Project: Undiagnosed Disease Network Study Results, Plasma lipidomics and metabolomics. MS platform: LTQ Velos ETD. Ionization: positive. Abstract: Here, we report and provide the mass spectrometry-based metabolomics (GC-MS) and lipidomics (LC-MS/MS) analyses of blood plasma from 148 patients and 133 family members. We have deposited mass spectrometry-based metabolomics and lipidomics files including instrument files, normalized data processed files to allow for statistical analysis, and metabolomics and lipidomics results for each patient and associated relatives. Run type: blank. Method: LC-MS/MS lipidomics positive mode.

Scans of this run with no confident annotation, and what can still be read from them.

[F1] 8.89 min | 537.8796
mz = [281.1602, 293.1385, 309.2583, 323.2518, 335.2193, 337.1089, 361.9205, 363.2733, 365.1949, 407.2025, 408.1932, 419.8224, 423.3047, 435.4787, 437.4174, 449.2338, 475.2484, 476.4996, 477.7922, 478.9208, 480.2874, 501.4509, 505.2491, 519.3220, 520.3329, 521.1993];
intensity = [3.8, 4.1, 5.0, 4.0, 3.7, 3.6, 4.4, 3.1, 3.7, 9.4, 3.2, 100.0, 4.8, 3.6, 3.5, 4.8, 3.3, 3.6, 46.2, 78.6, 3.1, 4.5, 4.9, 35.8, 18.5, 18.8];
Reads as inorganic or metal-containing ion. This scan alone may not settle the call.

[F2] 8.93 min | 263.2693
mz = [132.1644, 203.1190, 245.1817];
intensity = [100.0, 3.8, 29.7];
Tentative composition C14H35N2O2+. This scan alone may not settle the call. Some main peaks are unassigned, so the spectrum may be mixed.

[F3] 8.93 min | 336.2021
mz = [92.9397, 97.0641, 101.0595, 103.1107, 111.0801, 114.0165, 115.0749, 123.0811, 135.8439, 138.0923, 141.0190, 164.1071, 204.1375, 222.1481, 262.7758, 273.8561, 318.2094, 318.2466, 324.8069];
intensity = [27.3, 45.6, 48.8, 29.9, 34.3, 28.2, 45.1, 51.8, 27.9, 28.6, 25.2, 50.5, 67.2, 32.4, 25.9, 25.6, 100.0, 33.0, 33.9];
Composition C15H30NO7+; not identified further. This ion alone may not settle the call.
Peaks:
- 222.1481: C13H20NO2+ loss of C2H10O5
- 204.1375: C13H18NO+ loss of C2H12O6
- 164.1071: C10H14NO+ loss of C5H16O6
- 141.0190: C6H5O4+ loss of C9H25NO3
- 138.0923: C8H12NO+ loss of C7H18O6
- 123.0811: C8H11O+
- 115.0749: C6H11O2+
- 111.0801: C7H11O+
- 101.0595: C5H9O2+
- 97.0641: C6H9O+
